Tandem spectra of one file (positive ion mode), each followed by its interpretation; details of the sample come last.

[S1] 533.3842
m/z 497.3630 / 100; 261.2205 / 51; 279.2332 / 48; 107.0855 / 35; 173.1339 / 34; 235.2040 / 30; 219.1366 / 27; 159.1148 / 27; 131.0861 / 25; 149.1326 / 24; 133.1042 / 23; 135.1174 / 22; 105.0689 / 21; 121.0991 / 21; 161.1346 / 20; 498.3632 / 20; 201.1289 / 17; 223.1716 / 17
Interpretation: Best ion formula, uncertain: C32H53O6+. It comes off at 3.9 min.
Fragment ions: m/z 497.3630 C32H49O4+ loss of 2 H2O; m/z 279.2332 C18H31O2+; m/z 261.2205 C18H29O+; m/z 235.2040 C16H27O+; m/z 219.1366 C14H19O2+; m/z 149.1326 C11H17+; m/z 135.1174 C10H15+; m/z 131.0861 C10H11+; m/z 107.0855 C8H11+; m/z 105.0689 C8H9+

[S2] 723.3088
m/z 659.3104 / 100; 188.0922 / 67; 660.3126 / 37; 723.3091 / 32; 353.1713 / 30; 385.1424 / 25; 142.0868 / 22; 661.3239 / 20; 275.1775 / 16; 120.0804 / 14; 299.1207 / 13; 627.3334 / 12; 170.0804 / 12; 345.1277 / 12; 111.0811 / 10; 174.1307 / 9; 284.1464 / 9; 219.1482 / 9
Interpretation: Low-mass fragments fit 142.0868 C7H12NO2+, 120.0804 C8H10N+, 111.0811 C7H11O+. It comes off at 3.9 min.

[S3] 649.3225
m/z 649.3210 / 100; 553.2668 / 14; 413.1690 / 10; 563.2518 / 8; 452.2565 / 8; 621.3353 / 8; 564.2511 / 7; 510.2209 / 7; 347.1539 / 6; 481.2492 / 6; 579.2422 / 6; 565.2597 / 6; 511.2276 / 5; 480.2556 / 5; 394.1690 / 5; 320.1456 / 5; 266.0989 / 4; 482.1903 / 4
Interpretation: C33H46N4NaO8+; most likely C33H46N4O8 as [M+Na]+. No structure assigned. This ion alone may not settle the call. It comes off at 4.6 min.
Fragment ions: m/z 649.3210 C33H46N4NaO8+ precursor; m/z 579.2422 C28H36N4NaO8+ loss of C5H10; m/z 565.2597 C28H38N4NaO7+ loss of C5H8O; m/z 511.2276 C27H36NaO8+ loss of C6H10N4; m/z 394.1690 C17H27N2NaO7+•

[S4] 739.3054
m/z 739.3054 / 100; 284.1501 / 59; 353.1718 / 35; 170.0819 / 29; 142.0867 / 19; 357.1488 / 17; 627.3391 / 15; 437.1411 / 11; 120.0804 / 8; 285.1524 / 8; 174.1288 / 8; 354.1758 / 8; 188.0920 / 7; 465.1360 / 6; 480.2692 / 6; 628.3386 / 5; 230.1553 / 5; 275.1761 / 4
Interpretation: Best ion formula, uncertain: C34H51N4O10S2+. It comes off at 4.7 min.
Fragment ions: m/z 739.3054 C34H51N4O10S2+ precursor; m/z 465.1360 C18H29N2O8S2+; m/z 275.1761 C16H23N2O2+; m/z 188.0920 C8H14NO4+; m/z 174.1288 C12H16N+; m/z 170.0819 C8H12NO3+; m/z 142.0867 C7H12NO2+; m/z 120.0804 C8H10N+

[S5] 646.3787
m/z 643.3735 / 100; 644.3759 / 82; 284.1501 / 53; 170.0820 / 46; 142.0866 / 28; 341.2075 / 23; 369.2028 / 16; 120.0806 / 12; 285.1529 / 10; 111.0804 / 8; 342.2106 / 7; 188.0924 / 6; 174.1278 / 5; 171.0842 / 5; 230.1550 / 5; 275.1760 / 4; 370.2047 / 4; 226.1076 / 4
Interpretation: Low-mass fragments fit 174.1278 C12H16N+, 142.0866 C7H12NO2+, 120.0806 C8H10N+. It comes off at 4.8 min.

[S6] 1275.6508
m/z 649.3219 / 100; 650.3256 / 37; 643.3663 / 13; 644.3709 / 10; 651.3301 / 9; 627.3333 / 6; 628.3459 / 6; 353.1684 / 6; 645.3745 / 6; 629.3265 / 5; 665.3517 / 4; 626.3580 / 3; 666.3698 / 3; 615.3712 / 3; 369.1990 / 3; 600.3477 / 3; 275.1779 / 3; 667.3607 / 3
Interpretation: Best ion formula, uncertain: C66H92N8NaO16+. This ion alone may not settle the call. Much of the strong signal is not assigned to this ion. It comes off at 4.8 min.

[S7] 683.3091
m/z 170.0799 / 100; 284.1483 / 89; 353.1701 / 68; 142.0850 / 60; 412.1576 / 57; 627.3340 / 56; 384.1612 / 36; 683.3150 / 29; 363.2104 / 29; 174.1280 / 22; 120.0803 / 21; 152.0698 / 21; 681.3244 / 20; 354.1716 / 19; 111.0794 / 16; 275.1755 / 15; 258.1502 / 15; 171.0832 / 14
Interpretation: Low-mass fragments fit 174.1280 C12H16N+, 120.0803 C8H10N+. It comes off at 4.9 min.

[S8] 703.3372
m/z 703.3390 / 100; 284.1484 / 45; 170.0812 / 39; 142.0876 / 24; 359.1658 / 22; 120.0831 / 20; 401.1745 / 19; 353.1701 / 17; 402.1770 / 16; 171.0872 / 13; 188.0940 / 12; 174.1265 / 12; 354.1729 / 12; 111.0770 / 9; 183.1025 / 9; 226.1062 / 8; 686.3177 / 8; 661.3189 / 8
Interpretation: Unknown. It comes off at 5.0 min.

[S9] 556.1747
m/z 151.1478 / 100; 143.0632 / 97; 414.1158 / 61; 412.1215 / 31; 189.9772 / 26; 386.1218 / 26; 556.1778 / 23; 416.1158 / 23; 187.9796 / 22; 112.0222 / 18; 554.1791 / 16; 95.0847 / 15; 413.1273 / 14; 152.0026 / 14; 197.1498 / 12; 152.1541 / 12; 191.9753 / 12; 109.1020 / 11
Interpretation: Low-mass fragments fit 151.1478 C11H19+, 109.1020 C8H13+. It comes off at 5.2 min.

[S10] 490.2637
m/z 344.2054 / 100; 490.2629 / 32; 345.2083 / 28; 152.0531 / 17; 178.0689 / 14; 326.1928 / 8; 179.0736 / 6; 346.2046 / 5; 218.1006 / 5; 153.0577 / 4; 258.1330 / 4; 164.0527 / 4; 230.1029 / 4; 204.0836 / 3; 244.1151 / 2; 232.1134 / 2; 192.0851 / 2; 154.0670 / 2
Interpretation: Best ion formula, uncertain: C27H40NO5S+. It comes off at 6.1 min.
Fragment ions: m/z 490.2629 C27H40NO5S+ precursor; m/z 346.2046 C17H32NO4S+ loss of C10H8O; m/z 344.2054 C21H30NOS+ loss of C6H10O4; m/z 326.1928 C21H28NS+ loss of C6H12O5; m/z 258.1330 C12H20NO5+; m/z 218.1006 C13H16NS+; m/z 178.0689 C10H12NS+; m/z 164.0527 C9H10NS+; m/z 152.0531 C8H10NS+

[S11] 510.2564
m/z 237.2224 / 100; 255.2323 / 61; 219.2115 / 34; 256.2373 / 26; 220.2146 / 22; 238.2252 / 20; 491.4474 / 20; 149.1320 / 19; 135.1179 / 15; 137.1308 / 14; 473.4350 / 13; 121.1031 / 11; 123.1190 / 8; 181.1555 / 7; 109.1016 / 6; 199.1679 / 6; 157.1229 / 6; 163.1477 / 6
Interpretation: Low-mass fragments fit 163.1477 C12H19+, 157.1229 C9H17O2+, 149.1320 C11H17+, 109.1016 C8H13+. It comes off at 7.8 min.

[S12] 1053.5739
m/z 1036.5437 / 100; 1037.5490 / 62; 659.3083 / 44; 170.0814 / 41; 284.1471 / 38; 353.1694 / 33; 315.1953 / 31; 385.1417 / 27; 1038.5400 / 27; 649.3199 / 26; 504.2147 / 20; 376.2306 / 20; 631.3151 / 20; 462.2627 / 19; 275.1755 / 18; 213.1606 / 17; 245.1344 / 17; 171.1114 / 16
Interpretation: Losses from the precursor: NH3 to 1036.5437. It comes off at 8.4 min.

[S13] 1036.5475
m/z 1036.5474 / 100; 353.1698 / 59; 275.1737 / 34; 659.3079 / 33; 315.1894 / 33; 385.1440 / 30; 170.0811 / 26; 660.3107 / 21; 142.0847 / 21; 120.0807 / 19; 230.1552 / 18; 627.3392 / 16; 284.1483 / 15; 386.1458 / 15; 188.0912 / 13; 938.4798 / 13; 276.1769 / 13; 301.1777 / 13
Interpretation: Low-mass fragments fit 120.0807 C8H10N+. It comes off at 8.4 min.

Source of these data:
Organism: Cyanobacteria
MS platform: maXis
Project: Cyanobacteria Plate 32 33 34
